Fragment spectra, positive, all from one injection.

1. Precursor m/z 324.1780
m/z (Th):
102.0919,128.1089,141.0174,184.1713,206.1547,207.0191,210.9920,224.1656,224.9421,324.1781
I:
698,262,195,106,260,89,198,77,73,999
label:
C5H12NO+,-,-,-,C13H20NO+,-,-,C13H22NO2+,-,precursor
ID: Best ion formula, uncertain: C15H27NNaO5+. Estimated probability 0.50. Eluted at 0.7 min.
Ranked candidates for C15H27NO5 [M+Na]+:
- CC1(C)CC(OC(=O)CCC(=O)O)CC(C)(C)N1CCO: 51%
- something else: 49%

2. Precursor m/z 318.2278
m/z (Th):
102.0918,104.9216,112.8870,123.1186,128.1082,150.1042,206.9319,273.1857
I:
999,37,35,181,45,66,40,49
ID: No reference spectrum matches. Tentative formulas, best first: C16H32NO5+, score 0.45. Small ions: 102.0918 C5H12NO+. Eluted at 1.0 min.

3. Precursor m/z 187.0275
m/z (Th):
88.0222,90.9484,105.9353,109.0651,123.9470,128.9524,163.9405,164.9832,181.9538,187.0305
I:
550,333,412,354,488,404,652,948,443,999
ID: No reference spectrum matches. No confident formula. Eluted at 1.0 min.

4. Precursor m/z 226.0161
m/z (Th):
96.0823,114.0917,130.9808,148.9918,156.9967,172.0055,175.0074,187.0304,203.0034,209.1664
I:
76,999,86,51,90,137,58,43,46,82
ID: Likely iron adduct ion: FeC5H15N2O2Cl+. A better scan would help confirm this. Estimated probability 0.91. Eluted at 1.0 min.

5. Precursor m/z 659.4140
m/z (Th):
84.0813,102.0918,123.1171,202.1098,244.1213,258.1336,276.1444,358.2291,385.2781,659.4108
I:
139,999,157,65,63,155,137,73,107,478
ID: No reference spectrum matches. No confident formula. Small ions: 102.0918 C5H12NO+, 84.0813 C5H10N+. Eluted at 2.1 min.

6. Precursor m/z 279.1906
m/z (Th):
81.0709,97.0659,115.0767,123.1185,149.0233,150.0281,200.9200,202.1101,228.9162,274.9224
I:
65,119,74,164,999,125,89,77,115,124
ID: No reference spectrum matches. No confident formula. Small ions: 81.0709 C6H9+. Eluted at 2.1 min.

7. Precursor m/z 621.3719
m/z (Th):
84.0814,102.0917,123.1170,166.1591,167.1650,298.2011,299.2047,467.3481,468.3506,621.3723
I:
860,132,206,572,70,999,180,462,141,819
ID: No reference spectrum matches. No confident formula. Small ions: 166.1591 C11H20N+, 102.0917 C5H12NO+, 84.0814 C5H10N+. Eluted at 2.2 min.

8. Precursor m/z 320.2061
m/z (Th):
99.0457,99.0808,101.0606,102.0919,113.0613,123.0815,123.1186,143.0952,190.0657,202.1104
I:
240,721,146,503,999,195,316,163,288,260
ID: Best ion formula, uncertain: C15H30NO6+. Some main peaks are unassigned, so the spectrum may be mixed. Eluted at 2.5 min.

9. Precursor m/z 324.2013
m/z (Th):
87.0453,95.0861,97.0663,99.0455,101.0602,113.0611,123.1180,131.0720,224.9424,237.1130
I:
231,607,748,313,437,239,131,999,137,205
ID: Best ion formula, uncertain: C14H30NO7+. Another ion of the same compound would help confirm this. Eluted at 2.6 min.

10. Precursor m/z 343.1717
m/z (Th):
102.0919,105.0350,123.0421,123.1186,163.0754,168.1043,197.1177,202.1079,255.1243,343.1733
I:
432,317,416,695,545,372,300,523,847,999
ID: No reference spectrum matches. No confident formula. Small ions: 102.0919 C5H12NO+. Eluted at 2.8 min.

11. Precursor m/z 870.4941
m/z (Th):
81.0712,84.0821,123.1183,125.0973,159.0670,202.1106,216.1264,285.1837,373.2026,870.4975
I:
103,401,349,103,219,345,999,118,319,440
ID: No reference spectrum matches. No confident formula. Small ions: 159.0670 C8H7N4+, 125.0973 C8H13O+. Eluted at 3.4 min.

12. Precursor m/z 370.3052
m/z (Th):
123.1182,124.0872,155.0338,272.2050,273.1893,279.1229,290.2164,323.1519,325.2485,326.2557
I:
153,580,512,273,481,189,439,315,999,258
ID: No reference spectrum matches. No confident formula. Neutral losses: C2H7N to 325.2485. Small ions: 124.0872 C6H10N3+. Eluted at 3.6 min.

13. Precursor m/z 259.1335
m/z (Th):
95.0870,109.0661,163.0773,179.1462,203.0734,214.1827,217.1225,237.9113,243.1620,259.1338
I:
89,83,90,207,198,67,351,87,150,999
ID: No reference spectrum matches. No confident formula. Eluted at 3.6 min.

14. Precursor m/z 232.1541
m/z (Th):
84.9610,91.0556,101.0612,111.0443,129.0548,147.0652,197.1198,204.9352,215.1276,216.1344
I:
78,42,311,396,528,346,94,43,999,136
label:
-,-,-,C6H7O2+,C6H9O3+,C6H11O4+,-,-,C11H19O4+,-
ID: Composition C11H22NO4+; not identified further. A better scan would help confirm this. Estimated probability 0.96. Eluted at 3.7 min.

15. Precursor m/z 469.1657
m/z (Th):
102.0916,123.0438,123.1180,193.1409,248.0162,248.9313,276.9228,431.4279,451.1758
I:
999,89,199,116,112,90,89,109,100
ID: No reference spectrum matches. No confident formula. Small ions: 102.0916 C5H12NO+. Eluted at 4.0 min.

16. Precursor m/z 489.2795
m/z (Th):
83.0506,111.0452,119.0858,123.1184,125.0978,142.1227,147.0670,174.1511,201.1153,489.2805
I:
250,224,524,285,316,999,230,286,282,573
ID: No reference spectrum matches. No confident formula. Small ions: 147.0670 C7H7N4+, 119.0858 C9H11+, 111.0452 C6H7O2+. Eluted at 4.0 min.

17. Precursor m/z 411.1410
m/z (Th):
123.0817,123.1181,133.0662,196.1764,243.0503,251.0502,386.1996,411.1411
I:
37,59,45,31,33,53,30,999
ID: Best ion formula, uncertain: C18H28KO8+. Another ion of the same compound would help confirm this. Eluted at 4.4 min.

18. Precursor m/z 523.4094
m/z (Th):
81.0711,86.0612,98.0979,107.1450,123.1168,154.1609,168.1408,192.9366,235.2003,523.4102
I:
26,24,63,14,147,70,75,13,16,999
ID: Best ion formula, uncertain: C30H55N2O5+. Eluted at 4.5 min.

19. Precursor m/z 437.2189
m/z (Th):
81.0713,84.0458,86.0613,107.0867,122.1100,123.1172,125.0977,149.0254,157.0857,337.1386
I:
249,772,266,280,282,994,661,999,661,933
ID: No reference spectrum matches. No confident formula. Eluted at 4.5 min.

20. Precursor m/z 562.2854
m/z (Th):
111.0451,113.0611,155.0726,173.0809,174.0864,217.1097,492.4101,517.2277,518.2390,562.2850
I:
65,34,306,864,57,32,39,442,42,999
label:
C6H7O2+,-,C11H9N+•,C8H13O4+,-,-,-,C24H37O12+,-,precursor
ID: Best ion formula, uncertain: C26H44NO12+. Estimated probability 0.77. Eluted at 4.5 min.

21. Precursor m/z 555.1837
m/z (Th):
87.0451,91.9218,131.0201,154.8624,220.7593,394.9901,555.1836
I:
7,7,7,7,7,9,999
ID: Best ion formula, uncertain: C24H36KO12+. Another ion of the same compound would help confirm this. Eluted at 4.6 min.

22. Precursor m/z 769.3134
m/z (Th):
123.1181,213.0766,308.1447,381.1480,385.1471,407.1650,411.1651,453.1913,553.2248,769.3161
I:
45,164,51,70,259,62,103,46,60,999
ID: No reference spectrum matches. No confident formula. Eluted at 4.6 min.

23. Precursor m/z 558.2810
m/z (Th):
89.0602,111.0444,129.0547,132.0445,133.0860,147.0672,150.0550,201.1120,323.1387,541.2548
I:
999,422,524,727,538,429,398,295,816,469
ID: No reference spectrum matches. Tentative formulas, best first: C29H40N3O8+, score 0.68. Under C29H40N3O8+: fragment formulas: 541.2548 C29H37N2O8+, 323.1387 C19H19N2O3+, 201.1120 C10H17O4+, 150.0550 C8H8NO2+, 132.0445 C8H6NO+, 129.0547 C6H9O3+, 111.0444 C6H7O2+. Neutral losses: NH3 to 541.2548. Eluted at 5.0 min.

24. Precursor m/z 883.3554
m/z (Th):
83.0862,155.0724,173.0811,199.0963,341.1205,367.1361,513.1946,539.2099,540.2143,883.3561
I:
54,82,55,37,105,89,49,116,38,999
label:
C6H11+,-,C8H13O4+,C10H15O4+,C14H22NaO8+,C16H24NaO8+,C22H34NaO12+,C24H36NaO12+,-,precursor
ID: C40H60NaO20+; most likely C40H60O20 as [M+Na]+. No structure assigned. Estimated probability 0.76. Eluted at 5.1 min.
Ranked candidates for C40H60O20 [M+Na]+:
- O=C1CCCCC(=O)OCCOC(=O)CCCCC(=O)OCCOC(=O)CCCCC(=O)OCCOC(=O)CCCCC(=O)OCCOC(=O)CCCCC(=O)OCCO1 (in silico): 12%
- something else: 88%

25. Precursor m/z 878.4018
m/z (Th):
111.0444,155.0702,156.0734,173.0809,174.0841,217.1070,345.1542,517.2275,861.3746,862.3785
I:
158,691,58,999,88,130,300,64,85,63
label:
C6H7O2+,C8H11O3+,-,C8H13O4+,-,C10H17O5+,C16H25O8+,C24H37O12+,C40H61O20+,-
ID: Best ion formula, uncertain: C40H64NO20+. Estimated probability 0.68. Eluted at 5.1 min.

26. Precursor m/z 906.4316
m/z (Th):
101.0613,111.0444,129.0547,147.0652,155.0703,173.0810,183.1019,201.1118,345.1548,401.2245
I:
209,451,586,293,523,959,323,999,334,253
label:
-,C6H7O2+,C6H9O3+,C6H11O4+,C8H11O3+,C8H13O4+,C10H15O3+,C10H17O4+,C16H25O8+,-
ID: Best ion formula, uncertain: C42H68NO20+. Estimated probability 0.60. Eluted at 5.1 min.

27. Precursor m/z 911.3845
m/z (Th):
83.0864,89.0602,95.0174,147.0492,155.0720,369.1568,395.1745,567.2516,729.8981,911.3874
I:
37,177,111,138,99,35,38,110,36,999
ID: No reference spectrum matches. No confident formula. Small ions: 89.0602 C4H9O2+, 83.0864 C6H11+. Eluted at 5.2 min.

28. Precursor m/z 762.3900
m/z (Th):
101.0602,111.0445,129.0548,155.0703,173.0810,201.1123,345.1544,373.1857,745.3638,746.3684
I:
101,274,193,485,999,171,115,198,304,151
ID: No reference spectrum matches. No confident formula. Neutral losses: NH3 to 745.3638. Small ions: 111.0445 C6H7O2+, 101.0602 C5H9O2+. Eluted at 5.3 min.

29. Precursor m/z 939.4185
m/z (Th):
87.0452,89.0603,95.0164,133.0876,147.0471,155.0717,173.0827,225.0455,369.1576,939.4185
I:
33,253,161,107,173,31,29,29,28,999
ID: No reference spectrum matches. No confident formula. Small ions: 89.0603 C4H9O2+, 87.0452 C4H7O2+. Eluted at 5.3 min.

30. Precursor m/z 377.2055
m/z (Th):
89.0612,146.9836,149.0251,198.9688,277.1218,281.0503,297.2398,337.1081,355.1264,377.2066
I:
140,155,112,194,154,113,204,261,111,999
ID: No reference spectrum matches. No confident formula. Neutral losses: HPO3 to 297.2398. Eluted at 5.3 min.

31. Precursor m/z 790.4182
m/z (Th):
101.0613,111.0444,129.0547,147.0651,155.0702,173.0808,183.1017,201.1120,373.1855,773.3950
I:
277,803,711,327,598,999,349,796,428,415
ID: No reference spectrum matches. No confident formula. Neutral losses: NH3 to 773.3950. Small ions: 111.0444 C6H7O2+. Eluted at 5.3 min.

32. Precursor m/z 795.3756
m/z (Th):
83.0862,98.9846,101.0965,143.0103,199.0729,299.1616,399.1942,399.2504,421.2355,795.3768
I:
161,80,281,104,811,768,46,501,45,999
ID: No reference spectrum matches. No confident formula. Small ions: 101.0965 C6H13O+, 83.0862 C6H11+. Eluted at 5.3 min.

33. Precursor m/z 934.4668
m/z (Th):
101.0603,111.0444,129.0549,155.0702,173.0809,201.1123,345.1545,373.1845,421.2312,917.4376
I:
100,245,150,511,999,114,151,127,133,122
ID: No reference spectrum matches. No confident formula. Small ions: 111.0444 C6H7O2+, 101.0603 C5H9O2+. Eluted at 5.3 min.

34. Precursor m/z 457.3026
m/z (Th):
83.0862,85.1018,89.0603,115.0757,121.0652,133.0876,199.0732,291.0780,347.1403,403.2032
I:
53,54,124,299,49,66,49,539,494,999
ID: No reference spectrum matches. No confident formula. Small ions: 115.0757 C6H11O2+, 89.0603 C4H9O2+, 85.1018 C6H13+, 83.0862 C6H11+. Eluted at 5.3 min.

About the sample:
Listed for the study as a whole: Homo sapiens, environmental samples
Acquired on: Orbitrap (Q-Exactive)
Study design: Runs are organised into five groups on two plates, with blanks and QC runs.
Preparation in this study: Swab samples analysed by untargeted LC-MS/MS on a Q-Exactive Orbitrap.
Material: swab
